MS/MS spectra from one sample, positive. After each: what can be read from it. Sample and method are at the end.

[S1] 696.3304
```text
75.0443 | 62 = C3H7O2+
84.0445 | 229 = C4H6NO+
86.0965 | 333 = C5H12N+
126.0550 | 846 = C6H8NO2+
138.0549 | 109 = C7H8NO2+
155.1178 | 106 = C8H15N2O+
168.0655 | 96 = C8H10NO3+
183.1128 | 134 = C9H15N2O2+
186.0761 | 72 = C8H12NO4+
200.1393 | 1000 = C9H18N3O2+
204.0867 | 275 = C8H14NO5+
228.1343 | 794 = C10H18N3O3+
329.1815 | 66
347.1929 | 186 = C14H27N4O6+
```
Likely formula C28H49N5O15 ([M+H]+, ion C28H50N5O15+). It comes off at 30 s.
Possible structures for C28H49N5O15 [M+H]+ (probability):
  CC(=O)NC1C(NC(=O)CC(N)C(=O)NC(CC(C)C)C(=O)NC(C(=O)O)C(C)OC2OC(C)C(O)C(O)C2O)OC(CO)C(O)C1O (in silico) 12%
  something else 88%

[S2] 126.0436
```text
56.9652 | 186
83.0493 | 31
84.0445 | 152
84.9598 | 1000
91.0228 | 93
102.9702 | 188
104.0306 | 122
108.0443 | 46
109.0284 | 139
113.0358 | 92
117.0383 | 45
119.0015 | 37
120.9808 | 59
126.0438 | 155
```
Small ions: 84.0445 C4H6NO+. Possible markers: 84.0445 (glutamate or glutamine fragment). It comes off at 32 s.

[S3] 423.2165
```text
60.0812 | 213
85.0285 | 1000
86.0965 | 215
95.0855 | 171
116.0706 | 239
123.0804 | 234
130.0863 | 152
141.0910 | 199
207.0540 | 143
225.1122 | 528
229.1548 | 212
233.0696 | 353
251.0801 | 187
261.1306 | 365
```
Small ions: 141.0910 C8H13O2+, 130.0863 C6H12NO2+, 123.0804 C8H11O+, 116.0706 C5H10NO2+, 95.0855 C7H11+, 86.0965 C5H12N+, 85.0285 C4H5O2+, 60.0812 C3H10N+. Possible markers: 86.0965 (leucine or isoleucine immonium), 85.0285 (the acylcarnitine marker). It comes off at 32 s.

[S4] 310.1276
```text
70.0654 | 347 = C4H8N+
83.0493 | 210 = C5H7O+
84.0809 | 356 = C5H10N+
120.0808 | 1000 = C8H10N+ (C7H10O6 lost)
136.0620 | 319
136.0759 | 313 = C8H10NO+ (C7H10O5 lost)
165.0548 | 211 = C9H9O3+ (C6H11NO3 lost)
166.0726 | 459
166.0866 | 383 = C9H12NO2+ (C6H8O4 lost)
176.1070 | 655 = C11H14NO+ (C4H6O5 lost)
182.0813 | 207 = C9H12NO3+ (C6H8O3 lost)
213.1235 | 292
222.1128 | 217 = C12H16NO3+ (C3H4O3 lost)
264.1241 | 209 = C14H18NO4+ (CH2O2 lost)
```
Likely formula C15H19NO6 ([M+H]+, ion C15H20NO6+). Class: Carboxylic acids and derivatives. It comes off at 33 s.

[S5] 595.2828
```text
84.0445 | 255 = C4H6NO+
86.0965 | 98 = C5H12N+
126.0550 | 1000 = C6H8NO2+
132.1019 | 97 = C6H14NO2+
138.0550 | 115 = C7H8NO2+
166.0863 | 144 = C9H12NO2+
187.1076 | 175 = C8H15N2O3+
200.1393 | 134 = C9H18N3O2+
204.0868 | 339 = C8H14NO5+
212.0917 | 310 = C10H14NO4+
228.1345 | 95 = C10H18N3O3+
229.1183 | 384 = C10H17N2O4+
246.1448 | 748 = C10H20N3O4+
449.2245 | 100 = C18H33N4O9+ (C6H10O4 lost)
```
Likely formula C24H42N4O13 ([M+H]+, ion C24H43N4O13+). It comes off at 34 s.

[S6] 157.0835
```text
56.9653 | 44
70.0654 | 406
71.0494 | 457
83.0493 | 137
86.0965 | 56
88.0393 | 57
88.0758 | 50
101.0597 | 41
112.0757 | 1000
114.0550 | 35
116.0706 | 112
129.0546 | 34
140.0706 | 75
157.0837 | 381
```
Small ions: 116.0706 C5H10NO2+, 112.0757 C6H10NO+, 88.0393 C3H6NO2+, 83.0493 C5H7O+. It comes off at 34 s.

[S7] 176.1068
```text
56.9653 | 178
57.0340 | 407 = C3H5O+ (C8H9N lost)
70.0654 | 193 = C4H8N+ (C7H6O lost)
83.0493 | 729 = C5H7O+ (C6H7N lost)
84.0809 | 333 = C5H10N+ (C6H4O lost)
87.0442 | 267
101.0598 | 1000
102.0550 | 323
119.0730 | 391 = C8H9N+•
129.1022 | 221
149.0123 | 382
158.0967 | 739 = C11H12N+ (H2O lost)
158.1167 | 178
176.1068 | 603 = C11H14NO+ precursor
```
The ion is C11H14NO+. May be an in-source fragment. It comes off at 34 s.

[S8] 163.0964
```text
56.9653 | 530
57.0340 | 373 = C3H5O+ (C4H10O3 lost)
59.0496 | 452 = C3H7O+ (C4H8O3 lost)
60.0812 | 247
69.0339 | 230 = C4H5O+ (C3H10O3 lost)
75.0443 | 224 = C3H7O2+ (C4H8O2 lost)
83.0493 | 226 = C5H7O+ (C2H8O3 lost)
84.9598 | 369
85.0285 | 365 = C4H5O2+ (C3H10O2 lost)
87.0442 | 1000 = C4H7O2+ (C3H8O2 lost)
99.0441 | 218 = C5H7O2+ (C2H8O2 lost)
100.0757 | 421
103.0390 | 339 = C4H7O3+ (C3H8O lost)
117.0546 | 261 = C5H9O3+ (C2H6O lost)
```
Likely formula C7H14O4 ([M+H]+, ion C7H15O4+). It comes off at 34 s.

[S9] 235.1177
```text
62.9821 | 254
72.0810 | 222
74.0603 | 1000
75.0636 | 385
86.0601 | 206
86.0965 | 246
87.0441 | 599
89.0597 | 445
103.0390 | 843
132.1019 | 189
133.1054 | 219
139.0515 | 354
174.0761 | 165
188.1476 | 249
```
Neutral losses: C6H10O4 to 89.0597. Small ions: 132.1019 C6H14NO2+, 103.0390 C4H7O3+, 89.0597 C4H9O2+, 87.0441 C4H7O2+, 86.0965 C5H12N+, 86.0601 C4H8NO+, 74.0603 C3H8NO+, 72.0810 C4H10N+. Possible markers: 89.0597 (polyethylene glycol unit), 86.0965 (leucine or isoleucine immonium). It comes off at 34 s.

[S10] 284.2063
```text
56.0500 | 1000
89.0597 | 714 = C4H9O2+ (C8H21NO4 lost)
103.0389 | 63 = C4H7O3+ (C8H23NO3 lost)
121.0648 | 698 = C8H9O+ (C4H21NO5 lost)
133.0859 | 514
146.0812 | 109
151.0965 | 55 = C6H15O4+ (C6H15NO2 lost)
177.1123 | 86
180.0477 | 53
184.0427 | 68
239.0850 | 154
239.1489 | 709 = C10H23O6+ (C2H7N lost)
266.1385 | 782
267.1421 | 74
```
The ion is C12H30NO6+. Class: Organooxygen compounds. A better scan would help confirm this. It comes off at 35 s.

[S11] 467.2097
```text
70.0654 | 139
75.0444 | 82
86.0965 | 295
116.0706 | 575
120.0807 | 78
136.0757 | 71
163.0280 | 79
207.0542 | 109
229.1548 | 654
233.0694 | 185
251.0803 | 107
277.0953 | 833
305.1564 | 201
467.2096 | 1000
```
Neutral losses: C6H10O5 to 305.1564. Small ions: 136.0757 C8H10NO+, 120.0807 C8H10N+, 116.0706 C5H10NO2+, 86.0965 C5H12N+, 75.0444 C3H7O2+, 70.0654 C4H8N+. Possible markers: 86.0965 (leucine or isoleucine immonium), 70.0654 (proline immonium). It comes off at 36 s.

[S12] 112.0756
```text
55.0547 | 101 = C4H7+ (C2H3NO lost)
56.9653 | 400
67.0546 | 184 = C5H7+ (CH3NO lost)
69.0702 | 82 = C5H9+ (HNCO lost)
70.0290 | 272 = C3H4NO+ (C3H6 lost)
70.0654 | 379 = C4H8N+ (C2H2O lost)
71.0494 | 167 = C4H7O+ (C2H3N lost)
79.0181 | 305
83.0493 | 109 = C5H7O+ (CH3N lost)
88.0231 | 172
95.0492 | 125 = C6H7O+ (NH3 lost)
95.0603 | 117
96.0080 | 170
112.0757 | 1000 = C6H10NO+ precursor
```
The ion is C6H10NO+. It comes off at 37 s.

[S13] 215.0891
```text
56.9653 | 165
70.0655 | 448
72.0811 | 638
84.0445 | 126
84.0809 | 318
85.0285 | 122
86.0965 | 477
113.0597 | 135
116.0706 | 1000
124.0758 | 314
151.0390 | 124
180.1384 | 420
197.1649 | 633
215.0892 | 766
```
Small ions: 124.0758 C7H10NO+, 84.0809 C5H10N+, 84.0445 C4H6NO+, 72.0811 C4H10N+, 70.0655 C4H8N+. Possible markers: 84.0809 (lysine or pipecolate immonium), 70.0655 (proline immonium). It comes off at 37 s.

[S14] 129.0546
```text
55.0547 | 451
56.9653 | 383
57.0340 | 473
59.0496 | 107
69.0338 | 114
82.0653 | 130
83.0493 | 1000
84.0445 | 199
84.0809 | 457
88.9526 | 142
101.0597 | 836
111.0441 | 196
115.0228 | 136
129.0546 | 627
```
Neutral losses: H2O to 111.0441, CO to 101.0597, CH2O2 to 83.0493, C2H2O3 to 55.0547. Small ions: 111.0441 C6H7O2+, 101.0597 C5H9O2+, 84.0445 C4H6NO+, 83.0493 C5H7O+, 69.0338 C4H5O+, 59.0496 C3H7O+, 57.0340 C3H5O+, 55.0547 C4H7+. Possible markers: 84.0445 (glutamate or glutamine fragment). It comes off at 38 s.

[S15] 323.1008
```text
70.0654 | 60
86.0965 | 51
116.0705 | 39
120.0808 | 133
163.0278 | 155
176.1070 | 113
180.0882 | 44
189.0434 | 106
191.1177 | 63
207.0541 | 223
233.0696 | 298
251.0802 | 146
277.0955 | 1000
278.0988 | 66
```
Neutral losses: CH2O2 to 277.0955. Small ions: 120.0808 C8H10N+, 86.0965 C5H12N+, 70.0654 C4H8N+. It comes off at 38 s.

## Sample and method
Organism or sample type: Homo sapiens
Mass spectrometer: Q Exactive
Study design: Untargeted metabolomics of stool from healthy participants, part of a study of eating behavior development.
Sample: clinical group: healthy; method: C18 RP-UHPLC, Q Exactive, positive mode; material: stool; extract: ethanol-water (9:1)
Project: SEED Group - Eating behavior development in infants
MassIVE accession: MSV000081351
